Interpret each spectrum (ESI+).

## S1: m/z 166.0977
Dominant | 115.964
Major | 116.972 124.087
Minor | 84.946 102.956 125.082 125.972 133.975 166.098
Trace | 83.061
Composition C8H12N3O+; not identified further. This scan alone may not settle the call. Much of the strong signal is not assigned to this ion. Elutes at 10.9 min.

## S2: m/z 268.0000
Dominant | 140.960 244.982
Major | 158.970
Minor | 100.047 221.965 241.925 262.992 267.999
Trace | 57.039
Likely inorganic or metal-containing ion. Elutes at 10.9 min.

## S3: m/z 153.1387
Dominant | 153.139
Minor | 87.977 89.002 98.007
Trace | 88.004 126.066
Best ion formula, uncertain: C9H17N2+. This scan alone may not settle the call. Elutes at 11.0 min.

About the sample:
Species: Mus musculus
Mass spectrometer: Q Exactive
Preparation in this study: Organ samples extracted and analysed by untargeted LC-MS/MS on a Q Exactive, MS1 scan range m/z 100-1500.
Sex: female
Material: heart
Study: ABX 3D Mouse Plates 22-28
